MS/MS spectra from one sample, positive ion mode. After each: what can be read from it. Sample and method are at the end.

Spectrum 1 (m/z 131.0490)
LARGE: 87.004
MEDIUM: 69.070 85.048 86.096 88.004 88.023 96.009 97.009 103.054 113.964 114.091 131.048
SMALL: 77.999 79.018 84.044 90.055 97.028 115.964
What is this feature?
Neutral losses: CO to 103.054. Small ions: 103.054 C8H7+, 79.018 C5H3O+, 69.070 C5H9+. Observed at 357 s.

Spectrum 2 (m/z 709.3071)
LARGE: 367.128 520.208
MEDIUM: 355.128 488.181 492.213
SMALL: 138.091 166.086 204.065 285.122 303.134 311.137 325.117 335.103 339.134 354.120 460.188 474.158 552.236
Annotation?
Small ions: 166.086 C9H12NO2+. Formula candidates: C36H45N4O11+ (score 0.08, explains 95%). Observed at 358 s.

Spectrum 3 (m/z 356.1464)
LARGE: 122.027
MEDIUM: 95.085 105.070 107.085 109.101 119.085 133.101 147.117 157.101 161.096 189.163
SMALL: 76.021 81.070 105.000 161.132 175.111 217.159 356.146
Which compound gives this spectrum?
Small ions: 161.132 C12H17+, 157.101 C12H13+, 147.117 C11H15+, 133.101 C10H13+, 119.085 C9H11+, 109.101 C8H13+, 107.085 C8H11+, 105.070 C8H9+, 95.085 C7H11+, 81.070 C6H9+. Observed at 362 s.

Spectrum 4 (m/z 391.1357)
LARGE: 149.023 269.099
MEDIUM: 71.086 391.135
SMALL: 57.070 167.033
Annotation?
Formula candidates: C18H24NaO8+ (score 0.66, explains 96%). If right, neutral C18H24O8, [M+Na]+. Under C18H24NaO8+: assigned ions: 269.099 C11H18NaO6+, 167.033 C8H7O4+, 149.023 C8H5O3+, 71.086 C5H11+, 57.070 C4H9+. Observed at 372 s.

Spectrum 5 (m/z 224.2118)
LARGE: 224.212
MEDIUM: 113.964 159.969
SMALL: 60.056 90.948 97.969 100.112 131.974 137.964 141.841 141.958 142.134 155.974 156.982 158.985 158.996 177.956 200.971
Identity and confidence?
Small ions: 142.134 C7H16N3+, 100.112 C6H14N+. Observed at 385 s.

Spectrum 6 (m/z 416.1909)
LARGE: 85.028 [C4H5O2+] 105.018 [C3H5O4+] 127.039 [C6H7O3+]
MEDIUM: 69.033 [C4H5O+] 87.008 [C3H3O3+] 91.054 [C7H7+] 97.028 [C5H5O2+] 99.044 [C5H7O2+] 109.028 [C6H5O2+] 145.049 [C6H9O4+] 159.029 [C6H7O5+] 231.050 [C9H11O7+ loss of C10H19NO2]
SMALL: 55.018 73.028 [C3H5O2+] 81.033 [C5H5O+] 133.101 [C10H13+] 147.029 189.039 [C7H9O6+]
What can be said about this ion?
[M+NH4]+ of C19H26O9; a weak lead is Cc1ccc(C(C)C)cc1OC1OC(COC(=O)CC(=O)O)C(O)C(O)C1O or something close to it. Observed at 386 s.
Candidates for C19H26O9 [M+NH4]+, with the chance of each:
- Cc1ccc(C(C)C)cc1OC1OC(COC(=O)CC(=O)O)C(O)C(O)C1O: 0.26
- Cc1ccc(C(C)C)c(OC2OC(COC(=O)CC(=O)O)C(O)C(O)C2O)c1 (in silico): 0.03
- not listed: 0.71

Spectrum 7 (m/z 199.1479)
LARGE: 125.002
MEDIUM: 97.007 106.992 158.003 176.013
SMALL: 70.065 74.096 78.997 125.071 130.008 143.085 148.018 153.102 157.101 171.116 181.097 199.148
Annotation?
Best ion formula, uncertain: C15H19+. The call may need more than this one scan. Much of the strong signal is not assigned to this ion. Observed at 388 s.

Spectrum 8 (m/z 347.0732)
LARGE: 127.000 [C3H4NaO4+] 347.073 [C15H16NaO8+ precursor]
MEDIUM: 135.044 [C8H7O2+] 243.061 261.073 [C12H14NaO5+ loss of C3H2O3]
SMALL: 53.004 158.993 [C5H3O6+ loss of C10H13NaO2] 161.059 [C10H9O2+ loss of C5H7NaO6] 224.064 243.089
Annotation?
Best ion formula, uncertain: C15H16NaO8+. Observed at 417 s.

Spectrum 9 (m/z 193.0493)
LARGE: 175.039 [C10H7O3+ loss of H2O]
MEDIUM: 145.028 [C9H5O2+ loss of CH4O2] 163.039 [C9H7O3+ loss of CH2O]
SMALL: 89.038 107.960 117.033 135.044 147.044
Best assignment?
Tentatively Methylenedioxycinnamic acid, O=C(O)C=Cc1ccc2c(c1)OCO2 (C10H8O4, [M+H]+). Likely class: Cinnamic acids and derivatives. Observed at 418 s.
Candidates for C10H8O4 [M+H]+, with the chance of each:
- Methylenedioxycinnamic acid, O=C(O)C=Cc1ccc2c(c1)OCO2: 0.62
- 2-(1,3-benzodioxin-4-ylidene)acetic acid, O=C(O)C=C1OCOc2ccccc21: 0.06
- not listed: 0.32

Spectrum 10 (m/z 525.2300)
LARGE: 481.240 [C23H38NaO9+ loss of CO2] 525.230 [C24H38NaO11+ precursor]
MEDIUM: 439.229 [C21H36NaO8+ loss of C3H2O3]
SMALL: 277.117 277.177 [C15H26NaO3+]
What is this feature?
Likely formula C24H38O11 ([M+Na]+, ion C24H38NaO11+). Observed at 443 s.

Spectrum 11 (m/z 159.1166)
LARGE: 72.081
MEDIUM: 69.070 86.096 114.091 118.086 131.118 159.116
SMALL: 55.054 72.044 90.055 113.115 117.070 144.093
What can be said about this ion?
No confident match or formula. Observed at 452 s.

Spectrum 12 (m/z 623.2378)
LARGE: 175.039 [C10H7O3+]
MEDIUM: 121.065 [C8H9O+] 312.122 [C18H18NO4+]
SMALL: 145.028
Which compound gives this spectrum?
Best ion formula, uncertain: C36H35N2O8+. Another ion of the same compound would help confirm this. Observed at 465 s.

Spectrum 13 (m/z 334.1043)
LARGE: 60.045 [C2H6NO+]
MEDIUM: 95.085 [C7H11+] 280.263 298.274 316.284 334.105 [C18H17NNaO4+ precursor]
SMALL: 67.054 69.070 81.070 [C6H9+] 83.085 [C6H11+] 97.101 102.055 109.101 [C8H13+] 123.117 158.995 262.254 293.021 311.034
What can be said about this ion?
Tentatively O=C(C=Cc1ccc2c(c1)OCO2)NCCc1ccc(O)cc1 (C18H17NO4, [M+Na]+). Likely class: Cinnamic acids and derivatives. Another ion of the same compound would help confirm this. Observed at 468 s.

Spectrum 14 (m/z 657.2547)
LARGE: 339.097 [C18H15N2O5+]
MEDIUM: 367.092 [C19H15N2O6+] 385.102 [C19H17N2O7+]
SMALL: 138.055 188.034 240.125 259.143 285.123 [C16H17N2O3+] 295.107 303.133 [C16H19N2O4+] 307.071 [C17H11N2O4+] 323.102 349.082 420.192
Which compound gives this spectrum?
Best ion formula, uncertain: C35H37N4O9+. Likely class: Tetrapyrroles and derivatives. Observed at 469 s.

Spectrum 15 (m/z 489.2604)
LARGE: 155.010 [C3H8O5P+]
MEDIUM: 67.054 [C5H7+] 69.070 [C5H9+] 79.054 [C6H7+] 81.070 [C6H9+] 93.070 [C7H9+] 95.085 [C7H11+] 98.984 [H4O4P+] 105.070 [C8H9+] 107.085 [C8H11+] 109.101 [C8H13+] 119.086 [C9H11+] 121.101 [C9H13+] 135.117 [C10H15+] 149.132 [C11H17+] 243.210 [C18H27+] 261.221 [C18H29O+] 335.257 [C21H35O3+ loss of C3H7O5P]
What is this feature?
Best ion formula, uncertain: C24H42O8P+. Likely class: Glycerophospholipids. Observed at 507 s.

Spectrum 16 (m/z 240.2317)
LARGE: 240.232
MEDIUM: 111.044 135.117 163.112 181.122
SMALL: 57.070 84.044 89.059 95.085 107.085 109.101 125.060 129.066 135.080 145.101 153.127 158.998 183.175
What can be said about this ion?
Best ion formula, uncertain: C15H30NO+. The call may need more than this one scan. Observed at 510 s.

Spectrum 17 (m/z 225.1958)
LARGE: 100.112 [C6H14N+ loss of C7H11NO] 225.196 [C13H25N2O+ precursor]
MEDIUM: 101.950 137.971
SMALL: 61.040 83.085 [C6H11+ loss of C7H14N2O] 84.044 86.096 105.034 119.960 142.976 143.118 [C7H15N2O+ loss of C6H10] 155.982 160.987 178.997 197.129
Identity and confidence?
Likely Dicyclohexylurea, O=C(NC1CCCCC1)NC1CCCCC1 (C13H24N2O, [M+H]+). Likely class: Organic carbonic acids and derivatives. Observed at 540 s.
Candidates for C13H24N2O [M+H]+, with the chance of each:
- Dicyclohexylurea, O=C(NC1CCCCC1)NC1CCCCC1: 0.85
- not listed: 0.15

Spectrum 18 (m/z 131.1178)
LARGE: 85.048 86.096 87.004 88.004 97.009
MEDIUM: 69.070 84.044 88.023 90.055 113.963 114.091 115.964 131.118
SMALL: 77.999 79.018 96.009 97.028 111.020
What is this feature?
Likely formula C6H14N2O ([M+H]+, ion C6H15N2O+). Much of the strong signal is not assigned to this ion. Observed at 572 s.

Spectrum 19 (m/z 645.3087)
LARGE: 315.141 [C13H24NaO7+] 329.157 [C14H26NaO7+] 357.152 [C15H26NaO8+] 371.167 [C16H28NaO8+] 645.309 [C29H50NaO14+ precursor]
MEDIUM: 167.031 [C6H8NaO4+] 297.131 [C13H22NaO6+] 311.146 [C14H24NaO6+]
SMALL: 89.060 209.041 [C8H10NaO5+] 339.141 [C15H24NaO7+] 353.157 [C16H26NaO7+]
Best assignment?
[M+Na]+ of C29H50O14; a weak lead is CCC(C)CCCC(=O)OC1C(OC2(CO)OC(COC(C)=O)C(O)C2O)OC(CO)C(O)C1OC(=O)CCCC(C)C or something close to it. Likely class: Saccharolipids. Observed at 588 s.
Candidates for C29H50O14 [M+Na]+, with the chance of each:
- CCC(C)CCCC(=O)OC1C(OC2(CO)OC(COC(C)=O)C(O)C2O)OC(CO)C(O)C1OC(=O)CCCC(C)C: 0.17
- not listed: 0.83

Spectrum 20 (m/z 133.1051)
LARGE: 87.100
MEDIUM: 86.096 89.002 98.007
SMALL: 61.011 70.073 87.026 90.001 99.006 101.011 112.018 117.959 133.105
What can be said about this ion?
Best ion formula, uncertain: C6H14NO2+. What was isolated is the M+1 isotope of that ion. Observed at 600 s.

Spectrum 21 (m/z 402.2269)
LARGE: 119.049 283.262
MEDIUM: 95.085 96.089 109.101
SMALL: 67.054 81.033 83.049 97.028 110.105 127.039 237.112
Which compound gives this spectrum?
Small ions: 109.101 C8H13+, 97.028 C5H5O2+, 95.085 C7H11+. Observed at 628 s.

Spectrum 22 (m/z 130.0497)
LARGE: 84.044 [C4H6NO+ loss of CH2O2]
MEDIUM: 84.081 130.050 [C5H8NO3+ precursor]
SMALL: 87.004 113.964
Which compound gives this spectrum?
Likely formula C5H7NO3 ([M+H]+, ion C5H8NO3+). Observed at 637 s.
Candidates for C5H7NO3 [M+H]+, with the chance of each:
- Pyroglutamic acid, O=C1CCC(C(=O)O)N1: 0.11
- not listed: 0.89

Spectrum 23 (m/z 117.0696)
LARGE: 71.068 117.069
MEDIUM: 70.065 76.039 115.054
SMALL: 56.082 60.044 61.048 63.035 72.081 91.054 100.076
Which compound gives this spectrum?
Small ions: 115.054 C9H7+. Observed at 638 s.

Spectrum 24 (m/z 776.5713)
LARGE: 89.060 [C4H9O2+] 133.086 [C6H13O3+]
MEDIUM: 87.044 [C4H7O2+]
SMALL: 131.070 177.112 [C8H17O4+]
What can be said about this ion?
Best ion formula, uncertain: C38H82NO14+. Likely class: Organooxygen compounds. Observed at 653 s.
Candidates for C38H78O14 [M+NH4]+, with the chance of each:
- CCCCCCCCCCCCOCCOCCOCCOCCOCCOCCOCCOCCOCCOCCOCCOCCOCCO: 0.42
- not listed: 0.58

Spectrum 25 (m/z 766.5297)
LARGE: 89.060 [C4H9O2+]
MEDIUM: 57.070 [C4H9+] 71.085 [C5H11+] 85.101 [C6H13+] 87.044 [C4H7O2+] 121.065 [C8H9O+] 133.086 [C6H13O3+] 247.205 [C17H27O+] 291.231 [C19H31O2+]
SMALL: 73.065 131.070 [C6H11O3+] 135.080 147.080 [C10H11O+] 149.096 [C10H13O+] 163.111 165.091 [C10H13O2+] 177.112 [C8H17O4+] 193.123
Best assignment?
[M+NH4]+ of C39H72O13; a weak lead is CCCCCCCCCc1ccc(OCCOCCOCCOCCOCCOCCOCCOCCOCCOCCOCCOCCO)cc1 or something close to it. Likely class: Phenol ethers. Observed at 697 s.
Candidates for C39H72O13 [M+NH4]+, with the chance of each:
- CCCCCCCCCc1ccc(OCCOCCOCCOCCOCCOCCOCCOCCOCCOCCOCCOCCO)cc1: 0.30
- CCCCCCC(C)(C)c1ccc(OCCOCCOCCOCCOCCOCCOCCOCCOCCOCCOCCOCCO)cc1: 0.10
- CCC(C)CCC(CC)c1ccc(OCCOCCOCCOCCOCCOCCOCCOCCOCCOCCOCCOCCO)cc1: 0.06
- CCCCC(CCCC)c1ccc(OCCOCCOCCOCCOCCOCCOCCOCCOCCOCCOCCOCCO)cc1: 0.03
- not listed: 0.51

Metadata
Sample origin: Nicotiana benthamiana
Instrument: Q Exactive
Study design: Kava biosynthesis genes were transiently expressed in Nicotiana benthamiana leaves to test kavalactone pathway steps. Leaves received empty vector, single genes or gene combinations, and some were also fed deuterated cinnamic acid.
Sample: genotype: transient expression of PmSPS1 and CYP719A26
Data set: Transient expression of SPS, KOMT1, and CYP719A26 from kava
